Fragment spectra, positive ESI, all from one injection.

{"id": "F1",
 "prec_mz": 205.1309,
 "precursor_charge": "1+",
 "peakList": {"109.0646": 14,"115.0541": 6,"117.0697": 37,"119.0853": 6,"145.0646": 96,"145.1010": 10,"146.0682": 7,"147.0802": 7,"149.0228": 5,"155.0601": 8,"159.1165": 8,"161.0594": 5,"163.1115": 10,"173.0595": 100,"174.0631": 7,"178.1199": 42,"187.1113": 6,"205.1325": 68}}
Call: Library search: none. No confident formula. Precursor loses HCN to 178.1199. Small ions: 109.0646 C7H9O+. It comes off at 3.5 min.

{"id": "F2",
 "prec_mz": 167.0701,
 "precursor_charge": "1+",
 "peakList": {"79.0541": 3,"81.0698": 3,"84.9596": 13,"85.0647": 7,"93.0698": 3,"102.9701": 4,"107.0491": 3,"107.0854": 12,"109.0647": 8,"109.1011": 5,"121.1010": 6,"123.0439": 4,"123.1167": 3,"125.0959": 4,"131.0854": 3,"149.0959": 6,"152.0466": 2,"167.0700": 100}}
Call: Fragment formulas: 123.0439 C7H7O2+, 109.0647 C7H9O+, 107.0491 C7H7O+, 93.0698 C7H9+, 85.0647 C5H9O+, 81.0698 C6H9+. Likely formula C9H10O3 ([M+H]+, ion C9H11O3+). Estimated probability 0.83. It comes off at 3.5 min.

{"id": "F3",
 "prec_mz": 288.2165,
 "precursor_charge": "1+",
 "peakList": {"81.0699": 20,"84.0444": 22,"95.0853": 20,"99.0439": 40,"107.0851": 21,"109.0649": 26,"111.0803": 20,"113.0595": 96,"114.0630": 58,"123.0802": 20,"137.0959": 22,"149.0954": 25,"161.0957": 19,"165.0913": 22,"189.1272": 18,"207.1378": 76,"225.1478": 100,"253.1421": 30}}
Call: Fragments: 225.1478 C13H21O3+, 207.1378 C13H19O2+, 113.0595 C6H9O2+. Ion formula probably C15H30NO4+. Estimated probability 0.81. It comes off at 3.4 min.

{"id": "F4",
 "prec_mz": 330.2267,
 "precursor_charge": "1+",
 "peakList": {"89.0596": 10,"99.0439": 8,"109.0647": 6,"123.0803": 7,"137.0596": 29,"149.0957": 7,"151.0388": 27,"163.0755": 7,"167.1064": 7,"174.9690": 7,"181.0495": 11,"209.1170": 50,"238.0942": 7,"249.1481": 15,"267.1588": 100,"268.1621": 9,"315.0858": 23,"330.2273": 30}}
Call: Main product ions: 267.1588 C15H23O4+, 249.1481 C15H21O3+, 181.0495 C9H9O4+, 151.0388 C8H7O3+, 137.0596 C8H9O2+, 99.0439 C5H7O2+. Likely formula C17H28O5 ([M+NH4]+, ion C17H32NO5+). Estimated probability 0.74. It comes off at 3.4 min.
Structure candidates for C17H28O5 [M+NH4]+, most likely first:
23% Arteether, CCOC1OC2OC3(C)CCC4C(C)CCC(C1C)C24OO3
77% none of these

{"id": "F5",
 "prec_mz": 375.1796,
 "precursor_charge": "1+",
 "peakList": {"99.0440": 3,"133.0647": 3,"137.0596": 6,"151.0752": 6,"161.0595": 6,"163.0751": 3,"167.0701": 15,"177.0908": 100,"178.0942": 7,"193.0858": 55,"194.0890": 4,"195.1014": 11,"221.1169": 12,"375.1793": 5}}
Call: Peaks explained: 221.1169 C13H17O3+, 193.0858 C11H13O3+, 177.0908 C11H13O2+, 167.0701 C9H11O3+. Likely formula C21H26O6 ([M+H]+, ion C21H27O6+). Estimated probability 0.80. It comes off at 3.4 min.
Structure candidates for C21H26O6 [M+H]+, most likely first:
5% Hexahydrocurcumin, COc1cc(CCC(=O)CC(O)CCc2ccc(O)c(OC)c2)ccc1O
4% CC=Cc1cc(OC)c(O)c(C(CO)Cc2cc(OC)c(O)c(OC)c2)c1
4% COc1cc(C2Oc3c(OC)cc(CCCO)cc3C2C)cc(OC)c1O (in silico)
87% none of these

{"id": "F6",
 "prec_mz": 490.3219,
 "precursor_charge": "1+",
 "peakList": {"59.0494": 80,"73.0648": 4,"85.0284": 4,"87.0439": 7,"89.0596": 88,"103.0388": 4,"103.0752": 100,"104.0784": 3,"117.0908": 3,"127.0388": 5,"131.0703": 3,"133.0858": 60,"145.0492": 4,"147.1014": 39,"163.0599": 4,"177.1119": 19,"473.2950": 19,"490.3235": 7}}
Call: Fragments: 177.1119 C8H17O4+, 147.1014 C7H15O3+, 133.0858 C6H13O3+, 103.0752 C5H11O2+, 89.0596 C4H9O2+, 59.0494 C3H7O+. Likely COCCOCCOCCOCCOCCOCCOCCOCCOCCOCCO (C21H44O11, [M+NH4]+). Class: Organooxygen compounds. Estimated probability 0.73. It comes off at 3.3 min.
Structure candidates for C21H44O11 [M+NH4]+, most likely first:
73% COCCOCCOCCOCCOCCOCCOCCOCCOCCOCCO
27% none of these

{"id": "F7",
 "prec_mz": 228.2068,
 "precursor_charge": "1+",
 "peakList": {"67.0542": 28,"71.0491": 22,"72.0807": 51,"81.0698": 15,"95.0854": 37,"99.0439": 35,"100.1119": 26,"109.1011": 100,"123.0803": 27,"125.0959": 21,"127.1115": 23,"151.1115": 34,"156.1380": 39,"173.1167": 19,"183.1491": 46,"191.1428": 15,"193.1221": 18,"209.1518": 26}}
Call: Ion formula probably C12H26N3O+. This spectrum alone may not be enough to confirm it. Estimated probability 0.71. It comes off at 3.5 min.

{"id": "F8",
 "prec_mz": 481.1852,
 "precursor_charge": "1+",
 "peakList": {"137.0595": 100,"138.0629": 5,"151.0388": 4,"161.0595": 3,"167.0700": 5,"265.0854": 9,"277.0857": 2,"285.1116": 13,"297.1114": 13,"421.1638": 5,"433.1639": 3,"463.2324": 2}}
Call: Fragments: 297.1114 C18H17O4+, 285.1116 C17H17O4+, 137.0595 C8H9O2+. Likely formula C27H28O8 ([M+H]+, ion C27H29O8+). Estimated probability 0.78. It comes off at 3.4 min.

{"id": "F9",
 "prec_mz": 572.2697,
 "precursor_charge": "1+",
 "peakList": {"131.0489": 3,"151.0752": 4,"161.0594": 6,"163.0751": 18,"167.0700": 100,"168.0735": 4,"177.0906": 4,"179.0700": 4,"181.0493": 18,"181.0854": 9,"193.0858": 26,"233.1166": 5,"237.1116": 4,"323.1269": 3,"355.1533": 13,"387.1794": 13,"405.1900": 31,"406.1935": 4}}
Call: Fragments: 405.1900 C22H29O7+, 193.0858 C11H13O3+, 167.0700 C9H11O3+. [M+NH4]+ of C27H38O12; a weak lead is Ssioriside, COc1cc(CC(CO)C(COC2OCC(O)C(O)C2O)Cc2cc(OC)c(O)c(OC)c2)cc(OC)c1O or something close to it. Class: Lignan glycosides. Estimated probability 0.69. It comes off at 3.4 min.
Structure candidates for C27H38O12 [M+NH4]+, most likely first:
69% Ssioriside, COc1cc(CC(CO)C(COC2OCC(O)C(O)C2O)Cc2cc(OC)c(O)c(OC)c2)cc(OC)c1O
31% none of these

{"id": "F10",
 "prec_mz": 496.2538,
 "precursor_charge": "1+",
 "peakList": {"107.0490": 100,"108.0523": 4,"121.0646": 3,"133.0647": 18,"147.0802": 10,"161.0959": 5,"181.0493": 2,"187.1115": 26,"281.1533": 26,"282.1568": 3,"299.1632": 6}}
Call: Fragment formulas: 187.1115 C13H15O+, 133.0647 C9H9O+, 107.0490 C7H7O+. [M+NH4]+ of C25H34O9; a weak lead is OCC1OC(OC(CCc2ccc(O)cc2)CC(O)CCc2ccc(O)cc2)C(O)C(O)C1O or something close to it. Estimated probability 0.52. It comes off at 3.6 min.
Structure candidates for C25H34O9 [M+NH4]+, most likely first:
52% OCC1OC(OC(CCc2ccc(O)cc2)CC(O)CCc2ccc(O)cc2)C(O)C(O)C1O
6% OCC1OC(OC(CCc2ccc(O)cc2)C(O)CCCc2ccc(O)cc2)C(O)C(O)C1O
42% none of these

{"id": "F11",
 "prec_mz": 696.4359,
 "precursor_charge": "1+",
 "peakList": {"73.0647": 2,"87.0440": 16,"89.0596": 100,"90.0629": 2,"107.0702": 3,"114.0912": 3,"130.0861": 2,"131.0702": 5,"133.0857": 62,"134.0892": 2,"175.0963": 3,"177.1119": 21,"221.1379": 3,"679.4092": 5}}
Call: Fragment formulas: 133.0857 C6H13O3+, 89.0596 C4H9O2+. Likely HO-PEG15-OH, OCCOCCOCCOCCOCCOCCOCCOCCOCCOCCOCCOCCOCCOCCOCCO (C30H62O16, [M+NH4]+). Class: Organooxygen compounds. Estimated probability 0.89. It comes off at 3.5 min.
Structure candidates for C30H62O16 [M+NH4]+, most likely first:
89% HO-PEG15-OH, OCCOCCOCCOCCOCCOCCOCCOCCOCCOCCOCCOCCOCCOCCOCCO
11% none of these

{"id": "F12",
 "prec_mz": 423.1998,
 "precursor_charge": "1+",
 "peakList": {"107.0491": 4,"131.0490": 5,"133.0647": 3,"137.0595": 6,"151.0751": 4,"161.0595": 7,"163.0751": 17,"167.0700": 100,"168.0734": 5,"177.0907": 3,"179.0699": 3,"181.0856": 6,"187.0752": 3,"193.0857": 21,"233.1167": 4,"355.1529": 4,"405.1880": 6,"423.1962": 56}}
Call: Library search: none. Formula candidates: C22H31O8+ (91% of fragment height). Under C22H31O8+: peaks explained: 193.0857 C11H13O3+, 181.0856 C10H13O3+, 167.0700 C9H11O3+, 163.0751 C10H11O2+, 161.0595 C10H9O2+, 137.0595 C8H9O2+. It comes off at 3.4 min.

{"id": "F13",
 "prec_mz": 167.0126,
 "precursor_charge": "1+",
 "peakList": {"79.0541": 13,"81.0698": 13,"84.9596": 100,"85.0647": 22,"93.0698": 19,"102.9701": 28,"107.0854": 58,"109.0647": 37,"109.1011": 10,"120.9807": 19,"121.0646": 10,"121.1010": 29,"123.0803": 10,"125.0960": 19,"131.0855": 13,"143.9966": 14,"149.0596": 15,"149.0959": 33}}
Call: Likely inorganic or metal-containing ion. A better scan would help confirm this. Estimated probability 0.78. It comes off at 3.6 min.

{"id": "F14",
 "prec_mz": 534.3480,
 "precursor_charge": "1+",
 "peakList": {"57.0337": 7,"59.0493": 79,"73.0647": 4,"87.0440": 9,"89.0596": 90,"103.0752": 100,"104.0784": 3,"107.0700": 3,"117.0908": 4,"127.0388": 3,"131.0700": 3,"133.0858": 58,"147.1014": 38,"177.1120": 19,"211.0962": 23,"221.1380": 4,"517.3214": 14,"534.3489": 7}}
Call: Assigned ions: 103.0752 C5H11O2+, 89.0596 C4H9O2+, 59.0493 C3H7O+. Likely COCCOCCOCCOCCOCCOCCOCCOCCOCCOCCOCCO (C23H48O12, [M+NH4]+). Class: Organooxygen compounds. Estimated probability 0.72. It comes off at 3.4 min.
Structure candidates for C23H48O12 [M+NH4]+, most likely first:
72% COCCOCCOCCOCCOCCOCCOCCOCCOCCOCCOCCO
28% none of these

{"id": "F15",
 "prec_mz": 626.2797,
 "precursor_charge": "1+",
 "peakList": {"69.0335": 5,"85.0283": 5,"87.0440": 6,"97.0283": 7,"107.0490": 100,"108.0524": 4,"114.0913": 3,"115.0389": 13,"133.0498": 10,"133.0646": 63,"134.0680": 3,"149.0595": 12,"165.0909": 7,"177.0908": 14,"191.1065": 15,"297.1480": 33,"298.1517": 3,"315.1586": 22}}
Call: Assigned ions: 315.1586 C19H23O4+, 297.1480 C19H21O3+, 191.1065 C12H15O2+, 177.0908 C11H13O2+, 133.0646 C9H9O+, 107.0490 C7H7O+. [M+NH4]+ of C30H40O13; a weak lead is O=C(CCc1ccc(O)cc1)CC(CCc1ccc(O)cc1)OC1OCC(O)C(OC2OC(CO)C(O)C(O)C2O)C1O or something close to it. Class: Diarylheptanoids. Estimated probability 0.53. It comes off at 3.5 min.
Structure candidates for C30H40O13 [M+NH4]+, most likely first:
5% O=C(CCc1ccc(O)cc1)CC(CCc1ccc(O)cc1)OC1OC(CO)C(O)C(O)C1OC1OCC(O)(CO)C1O
4% O=C(CCc1ccc(O)cc1)CC(CCc1ccc(O)cc1)OC1OC(COC2OC(CO)C(O)C2O)C(O)C(O)C1O
4% O=C(CCc1ccc(O)cc1)CC(CCc1ccc(O)cc1)OC1OC(COC2OCC(O)(CO)C2O)C(O)C(O)C1O
3% O=C(CCc1ccc(O)cc1)CC(CCc1ccc(O)cc1)OC1OCC(O)C(OC2OC(CO)C(O)C(O)C2O)C1O
84% none of these

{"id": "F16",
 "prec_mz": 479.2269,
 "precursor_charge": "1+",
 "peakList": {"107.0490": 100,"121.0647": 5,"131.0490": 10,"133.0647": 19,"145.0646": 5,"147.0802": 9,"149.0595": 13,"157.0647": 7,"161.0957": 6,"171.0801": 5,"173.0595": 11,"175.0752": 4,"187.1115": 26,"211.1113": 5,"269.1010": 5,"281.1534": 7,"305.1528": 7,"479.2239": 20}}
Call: Peaks explained: 187.1115 C13H15O+, 149.0595 C9H9O2+, 133.0647 C9H9O+, 107.0490 C7H7O+. [M+H]+ of C25H34O9; a weak lead is OCC1OC(OC(CCc2ccc(O)cc2)CC(O)CCc2ccc(O)cc2)C(O)C(O)C1O or something close to it. Estimated probability 0.58. It comes off at 3.5 min.
Structure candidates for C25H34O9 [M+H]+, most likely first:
58% OCC1OC(OC(CCc2ccc(O)cc2)CC(O)CCc2ccc(O)cc2)C(O)C(O)C1O
5% OCC1OC(OC(CCCCc2ccc(O)c(O)c2)CCc2ccc(O)cc2)C(O)C(O)C1O
37% none of these

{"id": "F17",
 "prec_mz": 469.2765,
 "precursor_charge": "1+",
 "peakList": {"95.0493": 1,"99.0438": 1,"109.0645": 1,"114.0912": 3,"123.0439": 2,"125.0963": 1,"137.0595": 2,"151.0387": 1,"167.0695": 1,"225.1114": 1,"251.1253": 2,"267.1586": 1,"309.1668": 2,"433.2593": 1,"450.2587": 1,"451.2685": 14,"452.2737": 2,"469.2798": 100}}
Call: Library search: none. No confident formula. Small ions: 123.0439 C7H7O2+, 114.0912 C6H12NO+, 99.0438 C5H7O2+. It comes off at 3.6 min.

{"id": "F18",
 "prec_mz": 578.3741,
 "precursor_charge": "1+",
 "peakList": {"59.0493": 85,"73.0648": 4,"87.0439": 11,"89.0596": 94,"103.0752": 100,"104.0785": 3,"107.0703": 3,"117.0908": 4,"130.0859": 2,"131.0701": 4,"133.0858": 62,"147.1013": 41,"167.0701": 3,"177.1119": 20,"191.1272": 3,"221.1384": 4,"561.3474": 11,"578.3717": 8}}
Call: Fragment formulas: 177.1119 C8H17O4+, 147.1013 C7H15O3+, 133.0858 C6H13O3+, 103.0752 C5H11O2+, 89.0596 C4H9O2+, 59.0493 C3H7O+. Likely COCCOCCOCCOCCOCCOCCOCCOCCOCCOCCOCCOCCO (C25H52O13, [M+NH4]+). Class: Organooxygen compounds. Estimated probability 0.73. It comes off at 3.5 min.
Structure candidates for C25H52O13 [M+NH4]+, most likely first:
73% COCCOCCOCCOCCOCCOCCOCCOCCOCCOCCOCCOCCO
27% none of these

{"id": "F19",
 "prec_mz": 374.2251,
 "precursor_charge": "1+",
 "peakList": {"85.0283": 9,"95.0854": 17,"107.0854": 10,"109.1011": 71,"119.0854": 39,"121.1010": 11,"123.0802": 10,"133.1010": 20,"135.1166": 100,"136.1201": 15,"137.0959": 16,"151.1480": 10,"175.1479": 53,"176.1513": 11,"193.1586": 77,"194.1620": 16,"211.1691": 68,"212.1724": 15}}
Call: [M+H]+ of C19H32O7; a weak lead is CC1=C(CCC(C)OC2OC(CO)C(O)C(O)C2O)C(C)(C)CC(=O)C1 or something close to it. What was isolated is the M+1 isotope of that ion. Estimated probability 0.54. It comes off at 3.4 min.

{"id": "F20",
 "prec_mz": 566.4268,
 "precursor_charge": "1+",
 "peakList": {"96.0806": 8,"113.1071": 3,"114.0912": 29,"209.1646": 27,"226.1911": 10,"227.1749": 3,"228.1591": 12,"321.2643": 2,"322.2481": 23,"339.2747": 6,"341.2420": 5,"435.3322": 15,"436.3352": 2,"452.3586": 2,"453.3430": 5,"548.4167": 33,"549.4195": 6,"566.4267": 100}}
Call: Fragment formulas: 548.4167 C30H54N5O4+, 209.1646 C12H21N2O+, 114.0912 C6H12NO+. Tentatively O=C1CCCCCNC(=O)CCCCCNC(=O)CCCCCNC(=O)CCCCCNC(=O)CCCCCN1 (C30H55N5O5, [M+H]+). Estimated probability 0.58. It comes off at 3.4 min.
Structure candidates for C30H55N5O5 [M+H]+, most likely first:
58% O=C1CCCCCNC(=O)CCCCCNC(=O)CCCCCNC(=O)CCCCCNC(=O)CCCCCN1
42% none of these

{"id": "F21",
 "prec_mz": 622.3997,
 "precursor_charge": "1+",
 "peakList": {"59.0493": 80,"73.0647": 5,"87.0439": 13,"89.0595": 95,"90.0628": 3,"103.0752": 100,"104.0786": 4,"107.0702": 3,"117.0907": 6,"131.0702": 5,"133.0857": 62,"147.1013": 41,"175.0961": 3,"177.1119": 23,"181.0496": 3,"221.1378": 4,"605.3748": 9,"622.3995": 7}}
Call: Peaks explained: 177.1119 C8H17O4+, 147.1013 C7H15O3+, 133.0857 C6H13O3+, 103.0752 C5H11O2+, 89.0595 C4H9O2+, 59.0493 C3H7O+. Tentatively COCCOCCOCCOCCOCCOCCOCCOCCOCCOCCOCCOCCOCCO (C27H56O14, [M+NH4]+). Estimated probability 0.65. It comes off at 3.6 min.
Structure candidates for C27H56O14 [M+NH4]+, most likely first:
65% COCCOCCOCCOCCOCCOCCOCCOCCOCCOCCOCCOCCOCCO
35% none of these

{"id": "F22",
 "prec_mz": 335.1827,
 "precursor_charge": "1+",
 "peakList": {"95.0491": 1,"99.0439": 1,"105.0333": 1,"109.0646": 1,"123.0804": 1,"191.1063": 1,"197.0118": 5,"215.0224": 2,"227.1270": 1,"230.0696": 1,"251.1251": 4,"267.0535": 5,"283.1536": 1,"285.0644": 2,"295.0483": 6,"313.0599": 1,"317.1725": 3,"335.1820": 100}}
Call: Fragment formulas: 317.1725 C17H26NaO4+, 251.1251 C12H20NaO4+, 99.0439 C5H7O2+. Likely formula C17H28O5 ([M+Na]+, ion C17H28NaO5+). It comes off at 3.6 min.

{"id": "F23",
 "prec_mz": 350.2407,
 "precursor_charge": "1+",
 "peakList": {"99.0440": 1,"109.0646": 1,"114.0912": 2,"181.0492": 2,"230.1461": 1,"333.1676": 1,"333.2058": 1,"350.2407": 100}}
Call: Likely formula C17H33N3O3 ([M+Na]+, ion C17H33N3NaO3+). Class: Fatty Acyls. This ion alone may not settle the call. Estimated probability 0.85. It comes off at 3.3 min.

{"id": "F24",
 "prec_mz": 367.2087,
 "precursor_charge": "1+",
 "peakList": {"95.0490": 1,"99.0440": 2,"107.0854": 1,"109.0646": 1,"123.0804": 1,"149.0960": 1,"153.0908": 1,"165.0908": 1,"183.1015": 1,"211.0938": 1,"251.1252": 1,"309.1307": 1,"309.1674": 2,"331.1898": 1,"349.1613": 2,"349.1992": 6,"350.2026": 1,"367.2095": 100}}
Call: Fragments: 349.1992 C18H30NaO5+, 309.1674 C15H26NaO5+, 99.0440 C5H7O2+. Likely formula C18H32O6 ([M+Na]+, ion C18H32NaO6+). Estimated probability 0.88. It comes off at 3.4 min.
Structure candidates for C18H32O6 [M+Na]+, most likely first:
9% delta14-9-PhytoF, CCC(O)C=CC(O)C1CC(O)C(CCCCCCCC(=O)O)O1
5% delta10-13-PhytoF, CCC1OC(C(O)C=CC(O)CCCCCCCC(=O)O)CC1O
4% FA 18:2+4O, CCC(O)C1CC(O)C(C=CC(O)CCCCCCCC(=O)O)O1
3% delta14-10-PhytoF, CCC(O)C=CC1OC(C(O)CCCCCCCC(=O)O)CC1O
79% none of these

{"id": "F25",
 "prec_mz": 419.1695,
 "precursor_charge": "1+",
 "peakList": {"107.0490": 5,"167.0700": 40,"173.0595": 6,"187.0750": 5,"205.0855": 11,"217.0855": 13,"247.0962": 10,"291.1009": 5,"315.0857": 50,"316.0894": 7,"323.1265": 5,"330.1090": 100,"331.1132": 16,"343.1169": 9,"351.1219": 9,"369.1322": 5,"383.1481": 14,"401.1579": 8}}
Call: Assigned ions: 383.1481 C22H23O6+, 315.0857 C17H15O6+, 247.0962 C14H15O4+, 217.0855 C13H13O3+, 205.0855 C12H13O3+, 167.0700 C9H11O3+. Likely syringaresinol, COc1cc(C2OCC3C(c4cc(OC)c(O)c(OC)c4)OCC23)cc(OC)c1O or a close isomer (C22H26O8, [M+H]+). Estimated probability 0.80. It comes off at 3.4 min.
Structure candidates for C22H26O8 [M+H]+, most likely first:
43% syringaresinol, COc1cc(C2OCC3C(c4cc(OC)c(O)c(OC)c4)OCC23)cc(OC)c1O
57% none of these

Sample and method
Source given for the study: built environment
Mass spectrometer: Q Exactive
Preparation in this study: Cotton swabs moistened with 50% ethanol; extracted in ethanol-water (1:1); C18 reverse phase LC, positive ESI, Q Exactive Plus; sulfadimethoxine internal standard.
Material: linoleum surface swab
Surface location: floor_addIfOfficeOrLab
Setting: office building
Method: C18 positive ESI Q Exactive Plus
Extract: 50% ethanol
Dataset: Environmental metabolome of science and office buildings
